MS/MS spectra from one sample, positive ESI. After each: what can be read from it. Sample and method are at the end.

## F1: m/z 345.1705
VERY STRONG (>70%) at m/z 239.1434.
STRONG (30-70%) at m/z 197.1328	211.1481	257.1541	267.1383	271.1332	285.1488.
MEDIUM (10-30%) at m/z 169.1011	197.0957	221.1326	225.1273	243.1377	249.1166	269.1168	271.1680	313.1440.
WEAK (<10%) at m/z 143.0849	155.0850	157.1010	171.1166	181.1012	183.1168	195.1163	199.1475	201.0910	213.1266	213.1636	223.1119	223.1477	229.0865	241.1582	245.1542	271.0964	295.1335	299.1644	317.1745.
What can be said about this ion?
C20H25O5+; most likely C20H24O5 as [M+H]+. No structure assigned. Eluted at 2.4 min.
Fragment ions: 317.1745: C19H25O4+ (CO lost); 313.1440: C19H21O4+ (CH4O lost); 299.1644: C19H23O3+ (CH2O2 lost); 295.1335: C19H19O3+ (CH6O2 lost); 285.1488: C18H21O3+ (C2H4O2 lost); 271.1680: C18H23O2+ (C2H2O3 lost); 271.1332: C17H19O3+ (C3H6O2 lost); 271.0964: C16H15O4+ (C4H10O lost); 269.1168: C17H17O3+ (C3H8O2 lost); 267.1383: C18H19O2+ (C2H6O3 lost); 257.1541: C17H21O2+ (C3H4O3 lost); 245.1542: C16H21O2+ (C4H4O3 lost); 243.1377: C16H19O2+ (C4H6O3 lost); 241.1582: C17H21O+ (C3H4O4 lost); 239.1434: C17H19O+ (C3H6O4 lost); 229.0865: C14H13O3+ (C6H12O2 lost); 225.1273: C16H17O+ (C4H8O4 lost); 223.1477: C17H19+ (C3H6O5 lost); 223.1119: C16H15O+ (C4H10O4 lost); 221.1326: C17H17+ (C3H8O5 lost); 213.1266: C15H17O+ (C5H8O4 lost); 211.1481: C16H19+ (C4H6O5 lost); 201.0910: C13H13O2+ (C7H12O3 lost); 199.1475: C15H19+ (C5H6O5 lost); 197.1328: C15H17+ (C5H8O5 lost); 197.0957: C14H13O+ (C6H12O4 lost); 195.1163: C15H15+ (C5H10O5 lost); 183.1168: C14H15+ (C6H10O5 lost); 181.1012: C14H13+ (C6H12O5 lost); 171.1166: C13H15+ (C7H10O5 lost); 169.1011: C13H13+ (C7H12O5 lost); 157.1010: C12H13+ (C8H12O5 lost); 155.0850: C12H11+ (C8H14O5 lost); 143.0849: C11H11+

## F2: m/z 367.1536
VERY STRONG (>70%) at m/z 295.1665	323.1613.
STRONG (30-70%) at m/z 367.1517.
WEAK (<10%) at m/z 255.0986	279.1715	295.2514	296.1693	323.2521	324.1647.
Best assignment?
Ion formula probably C20H24NaO5+. Eluted at 2.4 min.
Fragment ions: 367.1517: precursor; 323.1613: C19H24NaO3+ (CO2 lost)

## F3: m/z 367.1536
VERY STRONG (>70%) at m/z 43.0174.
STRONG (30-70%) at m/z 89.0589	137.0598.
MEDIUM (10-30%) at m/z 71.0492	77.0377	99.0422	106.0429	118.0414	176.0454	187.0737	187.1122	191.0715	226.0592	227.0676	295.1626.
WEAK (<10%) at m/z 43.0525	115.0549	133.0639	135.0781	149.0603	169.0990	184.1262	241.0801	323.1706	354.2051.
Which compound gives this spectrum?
Ion formula probably C22H23O5+. Eluted at 2.4 min.
Structure candidates for C22H22O5 [M+H]+, most likely first: 15% Cyclovalone, COc1cc(C=C2CCCC(=Cc3ccc(O)c(OC)c3)C2=O)ccc1O; 4% COc1cc(CC=CC(=O)CC(=O)C=CCc2ccc(O)cc2)ccc1O; 81% not listed
Fragment ions: 187.1122: C13H15O+ (C9H8O4 lost); 187.0737: C12H11O2+ (C10H12O3 lost); 176.0454: C10H8O3+•; 149.0603: C9H9O2+; 137.0598: C8H9O2+; 133.0639: C9H9O+; 118.0414: C8H6O+•; 115.0549: C9H7+; 77.0377: C6H5+; 71.0492: C4H7O+; 43.0174: C2H3O+

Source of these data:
Source: Thapsia garganica
Preparation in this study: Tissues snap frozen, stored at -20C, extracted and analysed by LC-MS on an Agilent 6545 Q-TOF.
Project: Thapsia Chemical Defense
